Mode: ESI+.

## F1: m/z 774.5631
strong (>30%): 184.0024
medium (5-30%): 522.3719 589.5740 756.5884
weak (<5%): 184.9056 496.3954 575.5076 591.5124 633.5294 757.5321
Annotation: Probably PS O-36:2, C42H80NO9P, as [M+H]+. This scan alone may not settle the call. (p = 0.73). Eluted at 1783 s.

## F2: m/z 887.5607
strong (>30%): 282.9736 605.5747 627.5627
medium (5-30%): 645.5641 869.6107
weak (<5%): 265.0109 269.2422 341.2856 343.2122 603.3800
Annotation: Ion formula probably C47H84O13P+. This scan alone may not settle the call. Eluted at 1769 s.

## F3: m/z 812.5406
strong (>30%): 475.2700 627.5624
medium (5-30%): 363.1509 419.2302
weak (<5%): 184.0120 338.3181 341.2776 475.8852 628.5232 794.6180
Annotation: Ion formula probably C44H79NO10P+. Eluted at 1752 s.
Peaks: 419.2302 = C23H33NO6+•; 475.2700 = C27H39O7+

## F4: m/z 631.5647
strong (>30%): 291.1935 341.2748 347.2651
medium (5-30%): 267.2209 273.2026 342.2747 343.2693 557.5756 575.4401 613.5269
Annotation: Composition C41H75O4+; not identified further. This scan alone may not settle the call. Much of the strong signal is not assigned to this ion. Eluted at 1780 s.

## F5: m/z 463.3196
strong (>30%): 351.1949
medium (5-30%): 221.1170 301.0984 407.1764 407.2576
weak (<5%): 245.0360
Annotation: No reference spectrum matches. Candidate ion formulas, none certain: C31H43O3+ (65% of fragment height). Precursor loses C4H8 to 407.2576. Eluted at 1766 s.

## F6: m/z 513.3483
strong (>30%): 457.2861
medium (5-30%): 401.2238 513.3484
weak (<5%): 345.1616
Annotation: Ion formula probably C32H50O3P+. (p = 0.72). Eluted at 1755 s.
Peaks: 401.2238 = C24H34O3P+ loss of C8H16; 457.2861 = C28H42O3P+ loss of C4H8; 513.3484 = C32H50O3P+ precursor
Possible structures for C32H49O3P [M+H]+ (probability): CC(C)COp1oc2c(C(C)(C)C)cc(C(C)(C)C)cc2c2cc(C(C)(C)C)cc(C(C)(C)C)c2o1 (0.12); CCCCOp1oc2c(C(C)(C)C)cc(C(C)(C)C)cc2c2cc(C(C)(C)C)cc(C(C)(C)C)c2o1 (in silico) (0.08); CC(C)COp1oc2c(CC(C)C)cc(CC(C)C)cc2c2cc(CC(C)C)cc(CC(C)C)c2o1 (0.04); other (0.76)

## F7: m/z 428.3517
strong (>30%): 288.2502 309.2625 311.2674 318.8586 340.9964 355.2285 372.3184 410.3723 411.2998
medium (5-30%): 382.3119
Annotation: Ion formula probably C28H46NO2+. This scan alone may not settle the call. Much of the strong signal is not assigned to this ion. Eluted at 1796 s.

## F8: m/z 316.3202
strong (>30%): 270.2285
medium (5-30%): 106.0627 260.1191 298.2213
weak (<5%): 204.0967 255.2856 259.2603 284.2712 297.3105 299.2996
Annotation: Ion formula probably C19H42NO2+. This scan alone may not settle the call. Much of the strong signal is not assigned to this ion. Eluted at 1788 s.

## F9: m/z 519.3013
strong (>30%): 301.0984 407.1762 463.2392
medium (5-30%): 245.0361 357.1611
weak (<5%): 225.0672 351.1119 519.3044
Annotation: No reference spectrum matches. Candidate ion formulas, none certain: C33H44O3P+ (97% of fragment height). Precursor loses C4H8 to 463.2392. Eluted at 1757 s.

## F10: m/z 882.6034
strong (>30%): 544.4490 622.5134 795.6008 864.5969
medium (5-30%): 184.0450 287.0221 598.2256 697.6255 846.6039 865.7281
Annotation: Ion formula probably C45H89NO13P+. This ion alone may not settle the call. (p = 0.84). Eluted at 1768 s.
Peaks: 184.0450 = C4H10NO7+; 544.4490 = C31H63NO4P+; 622.5134 = C34H73NO6P+; 697.6255 = C43H86O4P+ loss of C2H3NO9; 864.5969 = C45H87NO12P+ loss of H2O

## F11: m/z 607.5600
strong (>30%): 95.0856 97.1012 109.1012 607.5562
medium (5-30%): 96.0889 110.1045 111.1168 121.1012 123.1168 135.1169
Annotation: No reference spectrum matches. No confident formula. Low-mass fragments fit 135.1169 C10H15+, 123.1168 C9H15+, 121.1012 C9H13+, 111.1168 C8H15+, 109.1012 C8H13+, 97.1012 C7H13+, 95.0856 C7H11+. Eluted at 1801 s.

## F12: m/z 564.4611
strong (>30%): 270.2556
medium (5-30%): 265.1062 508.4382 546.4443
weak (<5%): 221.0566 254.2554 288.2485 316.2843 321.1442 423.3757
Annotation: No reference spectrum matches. Candidate ion formulas, none certain: C34H62NO5+ (59% of fragment height). Assuming C34H62NO5+: fragment formulas: 508.4382 C31H58NO4+, 316.2843 C18H38NO3+, 265.1062 C14H17O5+. Eluted at 1778 s.

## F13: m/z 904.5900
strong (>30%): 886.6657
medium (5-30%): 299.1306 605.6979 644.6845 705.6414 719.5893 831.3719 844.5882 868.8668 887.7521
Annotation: Ion formula probably C47H87NO13P+. Much of the strong signal is not assigned to this ion. Eluted at 1795 s.

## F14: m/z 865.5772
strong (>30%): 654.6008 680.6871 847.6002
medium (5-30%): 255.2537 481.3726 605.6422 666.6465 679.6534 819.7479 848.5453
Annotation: Composition C45H86O13P+; not identified further. This ion alone may not settle the call. Much of the strong signal is not assigned to this ion. Eluted at 1776 s.

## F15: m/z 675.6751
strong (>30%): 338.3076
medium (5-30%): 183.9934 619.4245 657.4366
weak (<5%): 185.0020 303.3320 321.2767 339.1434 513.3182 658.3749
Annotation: Ion formula probably C44H87N2O2+. This scan alone may not settle the call. Eluted at 1798 s.

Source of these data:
Organism or sample type: Homo sapiens
Acquired on: LTQ Orbitrap Velos
Preparation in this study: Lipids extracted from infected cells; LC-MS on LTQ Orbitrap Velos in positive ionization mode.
Dose: MOI 5
Material: cells
Time: 0 h post-infection
Strain: 2B4
Method: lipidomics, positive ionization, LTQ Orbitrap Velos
Treatment: icSARS-CoV delta ORF6 mutant infection
Study: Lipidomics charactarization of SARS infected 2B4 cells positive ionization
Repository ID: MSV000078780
